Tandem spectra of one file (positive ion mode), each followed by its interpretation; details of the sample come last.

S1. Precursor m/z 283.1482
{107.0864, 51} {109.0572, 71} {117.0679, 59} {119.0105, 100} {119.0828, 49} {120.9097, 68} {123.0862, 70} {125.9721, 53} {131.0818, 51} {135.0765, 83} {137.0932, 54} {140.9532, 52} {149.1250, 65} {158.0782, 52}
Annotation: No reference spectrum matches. No formula scored well. By mass alone: 131.0818 C5H11N2O2+, 107.0864 C8H11+. RT 5.6 min.

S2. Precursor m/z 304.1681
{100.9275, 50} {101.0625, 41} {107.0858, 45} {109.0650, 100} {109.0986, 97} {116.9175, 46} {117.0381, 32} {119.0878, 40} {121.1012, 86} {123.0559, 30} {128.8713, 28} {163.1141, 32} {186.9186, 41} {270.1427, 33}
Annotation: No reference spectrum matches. No formula scored well. By mass alone: 123.0559 C6H7N2O+, 121.1012 C9H13+, 109.0650 C7H9O+, 107.0858 C8H11+. RT 6.0 min.

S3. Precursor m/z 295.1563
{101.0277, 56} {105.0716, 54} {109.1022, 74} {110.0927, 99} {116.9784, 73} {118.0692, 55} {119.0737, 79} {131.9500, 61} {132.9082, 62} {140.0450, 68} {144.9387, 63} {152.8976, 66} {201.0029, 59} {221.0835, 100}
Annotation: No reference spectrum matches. No formula scored well. By mass alone: 109.1022 C8H13+. RT 6.4 min.

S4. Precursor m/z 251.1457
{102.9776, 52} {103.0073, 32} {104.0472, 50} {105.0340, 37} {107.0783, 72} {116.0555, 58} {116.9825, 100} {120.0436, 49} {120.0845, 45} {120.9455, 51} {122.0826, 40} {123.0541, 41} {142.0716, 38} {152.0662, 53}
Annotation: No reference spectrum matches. No formula scored well. RT 4.8 min.

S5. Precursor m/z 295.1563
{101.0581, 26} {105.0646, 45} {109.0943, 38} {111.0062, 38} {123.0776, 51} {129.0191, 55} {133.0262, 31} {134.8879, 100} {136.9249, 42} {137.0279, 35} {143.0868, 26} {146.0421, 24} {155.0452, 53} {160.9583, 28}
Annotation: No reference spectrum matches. No formula scored well. By mass alone: 129.0191 C5H5O4+. RT 6.8 min.

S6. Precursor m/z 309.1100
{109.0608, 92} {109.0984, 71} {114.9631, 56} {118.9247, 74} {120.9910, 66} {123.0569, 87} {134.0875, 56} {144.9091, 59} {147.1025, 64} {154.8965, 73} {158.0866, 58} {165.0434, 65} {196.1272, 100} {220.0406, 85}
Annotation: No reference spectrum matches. No formula scored well. By mass alone: 147.1025 C7H15O3+. RT 6.2 min.

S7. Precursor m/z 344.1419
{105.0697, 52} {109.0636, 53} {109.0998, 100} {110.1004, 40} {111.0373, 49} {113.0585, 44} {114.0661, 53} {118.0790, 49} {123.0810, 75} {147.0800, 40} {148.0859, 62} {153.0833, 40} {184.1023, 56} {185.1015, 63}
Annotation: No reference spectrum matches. No formula scored well. By mass alone: 114.0661 C4H8N3O+, 105.0697 C8H9+. RT 4.6 min.

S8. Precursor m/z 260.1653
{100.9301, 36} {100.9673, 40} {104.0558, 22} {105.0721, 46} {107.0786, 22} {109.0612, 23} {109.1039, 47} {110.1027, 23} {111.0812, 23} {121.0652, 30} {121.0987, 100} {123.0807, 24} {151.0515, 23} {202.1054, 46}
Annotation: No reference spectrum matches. No formula scored well. By mass alone: 121.0652 C8H9O+, 111.0812 C7H11O+. RT 6.1 min.

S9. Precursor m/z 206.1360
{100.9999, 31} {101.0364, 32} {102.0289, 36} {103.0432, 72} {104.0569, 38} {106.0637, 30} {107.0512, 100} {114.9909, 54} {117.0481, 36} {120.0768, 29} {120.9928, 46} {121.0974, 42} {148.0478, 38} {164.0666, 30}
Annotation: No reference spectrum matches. No formula scored well. RT 6.8 min.

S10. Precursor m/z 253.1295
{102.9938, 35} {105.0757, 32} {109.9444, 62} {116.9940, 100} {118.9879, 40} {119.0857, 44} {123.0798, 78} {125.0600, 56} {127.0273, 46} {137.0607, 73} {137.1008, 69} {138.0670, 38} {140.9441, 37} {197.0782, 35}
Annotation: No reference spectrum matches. No formula scored well. By mass alone: 119.0857 C9H11+. RT 4.7 min.

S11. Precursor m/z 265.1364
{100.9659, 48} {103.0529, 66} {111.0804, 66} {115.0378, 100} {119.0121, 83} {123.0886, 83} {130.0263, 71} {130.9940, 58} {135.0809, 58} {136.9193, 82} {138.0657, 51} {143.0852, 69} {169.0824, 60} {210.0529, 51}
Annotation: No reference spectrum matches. No formula scored well. By mass alone: 143.0852 C11H11+, 138.0657 C6H8N3O+, 135.0809 C9H11O+. RT 5.8 min.

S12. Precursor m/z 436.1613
{101.0182, 19} {105.0673, 17} {107.0492, 65} [C7H7O+] {120.0787, 18} {123.0445, 90} [C7H7O2+] {125.0217, 15} {133.0655, 100} [C9H9O+] {134.0598, 18} {149.0597, 23} [C9H9O2+] {162.0196, 14} {164.9445, 16} {212.0969, 16} {217.0423, 19} {248.8895, 15}
Annotation: Likely formula C21H22O9 ([M+NH4]+, ion C21H26NO9+). RT 6.4 min.
Possible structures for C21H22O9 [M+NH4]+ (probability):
Equol 7-O-glucuronide, O=C(O)C1OC(Oc2ccc3c(c2)OCC(c2ccc(O)cc2)C3)C(O)C(O)C1O: 0.38
none of these: 0.62

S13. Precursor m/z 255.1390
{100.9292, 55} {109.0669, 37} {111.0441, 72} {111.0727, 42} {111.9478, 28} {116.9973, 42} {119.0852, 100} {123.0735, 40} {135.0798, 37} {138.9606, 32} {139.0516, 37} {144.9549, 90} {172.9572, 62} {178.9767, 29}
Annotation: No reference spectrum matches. No formula scored well. By mass alone: 119.0852 C9H11+. RT 5.1 min.

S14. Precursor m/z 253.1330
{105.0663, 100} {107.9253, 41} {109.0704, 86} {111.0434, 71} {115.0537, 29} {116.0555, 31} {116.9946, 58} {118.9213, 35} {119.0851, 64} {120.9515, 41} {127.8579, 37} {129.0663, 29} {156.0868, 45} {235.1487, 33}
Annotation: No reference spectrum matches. No formula scored well. By mass alone: 119.0851 C9H11+, 115.0537 C9H7+, 105.0663 C3H9N2O2+. RT 5.7 min.

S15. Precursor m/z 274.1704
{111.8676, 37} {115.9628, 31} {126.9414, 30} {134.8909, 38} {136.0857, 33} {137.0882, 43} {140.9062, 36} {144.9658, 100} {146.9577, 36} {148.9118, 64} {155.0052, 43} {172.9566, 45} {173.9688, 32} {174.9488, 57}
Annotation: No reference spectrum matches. No formula scored well. RT 5.4 min.

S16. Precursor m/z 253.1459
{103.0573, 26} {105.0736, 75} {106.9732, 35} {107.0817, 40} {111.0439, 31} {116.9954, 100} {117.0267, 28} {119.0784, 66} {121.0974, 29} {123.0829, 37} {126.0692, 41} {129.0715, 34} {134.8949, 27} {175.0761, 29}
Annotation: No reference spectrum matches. No formula scored well. RT 5.0 min.

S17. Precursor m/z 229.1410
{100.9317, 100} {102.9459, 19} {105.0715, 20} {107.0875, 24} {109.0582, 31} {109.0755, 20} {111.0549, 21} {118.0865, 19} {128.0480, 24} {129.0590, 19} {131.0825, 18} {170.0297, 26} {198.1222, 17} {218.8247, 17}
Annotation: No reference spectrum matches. No formula scored well. By mass alone: 109.0755 C6H9N2+. RT 6.0 min.

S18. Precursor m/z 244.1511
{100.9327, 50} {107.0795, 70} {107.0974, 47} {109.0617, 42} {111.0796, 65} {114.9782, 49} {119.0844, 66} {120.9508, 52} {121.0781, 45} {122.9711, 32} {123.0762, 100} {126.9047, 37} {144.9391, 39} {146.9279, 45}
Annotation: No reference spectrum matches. No formula scored well. RT 6.6 min.

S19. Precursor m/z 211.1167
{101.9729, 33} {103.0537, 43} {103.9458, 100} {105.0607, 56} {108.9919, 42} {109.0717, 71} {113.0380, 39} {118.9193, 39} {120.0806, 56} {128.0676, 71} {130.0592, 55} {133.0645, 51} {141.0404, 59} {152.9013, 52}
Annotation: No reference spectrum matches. No formula scored well. RT 5.1 min.

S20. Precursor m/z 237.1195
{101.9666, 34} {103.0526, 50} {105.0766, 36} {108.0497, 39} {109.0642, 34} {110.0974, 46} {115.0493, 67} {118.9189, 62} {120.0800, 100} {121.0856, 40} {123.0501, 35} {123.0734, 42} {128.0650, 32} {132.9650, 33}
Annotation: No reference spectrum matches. No formula scored well. Mass differences fit C5H8O4 to 105.0766. By mass alone: 110.0974 C7H12N+. RT 4.5 min.

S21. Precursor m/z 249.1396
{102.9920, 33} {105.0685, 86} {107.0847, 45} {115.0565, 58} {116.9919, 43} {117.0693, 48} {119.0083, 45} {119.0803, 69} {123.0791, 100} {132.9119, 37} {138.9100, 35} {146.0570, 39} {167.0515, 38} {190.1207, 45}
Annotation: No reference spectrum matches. No formula scored well. By mass alone: 117.0693 C9H9+. RT 5.3 min.

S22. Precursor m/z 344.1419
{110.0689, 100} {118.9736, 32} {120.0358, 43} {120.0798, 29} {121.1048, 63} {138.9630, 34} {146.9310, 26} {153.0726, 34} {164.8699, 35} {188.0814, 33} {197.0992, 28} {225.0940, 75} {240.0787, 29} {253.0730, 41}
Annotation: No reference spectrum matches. No formula scored well. RT 5.8 min.

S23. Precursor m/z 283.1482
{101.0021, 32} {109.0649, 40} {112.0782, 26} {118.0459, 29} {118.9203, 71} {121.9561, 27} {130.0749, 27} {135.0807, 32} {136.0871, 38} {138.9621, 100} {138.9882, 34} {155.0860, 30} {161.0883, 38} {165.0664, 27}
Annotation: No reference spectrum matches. No formula scored well. By mass alone: 135.0807 C9H11O+. RT 6.7 min.

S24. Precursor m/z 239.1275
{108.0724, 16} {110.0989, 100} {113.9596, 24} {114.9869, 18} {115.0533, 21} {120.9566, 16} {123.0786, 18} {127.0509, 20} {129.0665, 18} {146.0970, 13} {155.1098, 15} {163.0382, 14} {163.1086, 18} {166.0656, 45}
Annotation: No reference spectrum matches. No formula scored well. By mass alone: 146.0970 C10H12N+. RT 7.0 min.

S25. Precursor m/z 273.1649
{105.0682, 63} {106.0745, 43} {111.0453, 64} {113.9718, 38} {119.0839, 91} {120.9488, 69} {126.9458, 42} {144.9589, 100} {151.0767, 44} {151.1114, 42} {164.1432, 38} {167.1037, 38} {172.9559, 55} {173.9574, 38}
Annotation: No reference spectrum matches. No formula scored well. By mass alone: 164.1432 C11H18N+. RT 5.5 min.

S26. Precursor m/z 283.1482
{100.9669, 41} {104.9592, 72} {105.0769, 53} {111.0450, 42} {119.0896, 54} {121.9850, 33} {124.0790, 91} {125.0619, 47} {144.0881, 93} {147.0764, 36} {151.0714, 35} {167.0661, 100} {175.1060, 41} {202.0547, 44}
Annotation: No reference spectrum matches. No formula scored well. By mass alone: 147.0764 C5H11N2O3+, 111.0450 C6H7O2+. RT 4.9 min.

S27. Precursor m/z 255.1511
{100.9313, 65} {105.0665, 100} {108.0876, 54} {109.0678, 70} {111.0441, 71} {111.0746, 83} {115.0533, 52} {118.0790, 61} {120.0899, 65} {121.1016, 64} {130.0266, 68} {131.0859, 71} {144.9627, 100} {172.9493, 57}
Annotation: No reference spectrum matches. No formula scored well. By mass alone: 131.0859 C10H11+, 121.1016 C9H13+. RT 6.4 min.

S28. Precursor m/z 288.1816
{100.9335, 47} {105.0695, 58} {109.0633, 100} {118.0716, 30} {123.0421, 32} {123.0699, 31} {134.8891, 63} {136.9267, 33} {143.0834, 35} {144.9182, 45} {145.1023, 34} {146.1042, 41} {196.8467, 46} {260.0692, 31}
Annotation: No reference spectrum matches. No formula scored well. RT 5.8 min.

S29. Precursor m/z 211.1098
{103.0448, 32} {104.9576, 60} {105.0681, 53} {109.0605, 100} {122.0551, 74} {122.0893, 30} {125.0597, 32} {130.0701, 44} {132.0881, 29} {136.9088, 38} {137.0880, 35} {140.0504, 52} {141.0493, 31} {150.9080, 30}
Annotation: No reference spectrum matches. No formula scored well. RT 7.0 min.

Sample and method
Listed for the study as a whole: rat, mouse
Acquired on: 6530 QTOF/MS
Preparation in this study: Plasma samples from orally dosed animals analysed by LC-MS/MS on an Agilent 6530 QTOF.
Material: plasma
Time: 1 h
Data set: sildenafil oral dosing in vivo data at rat, mouse
Tags: sildenafil, in vivo, oral dosing, rat, mouse
Accession: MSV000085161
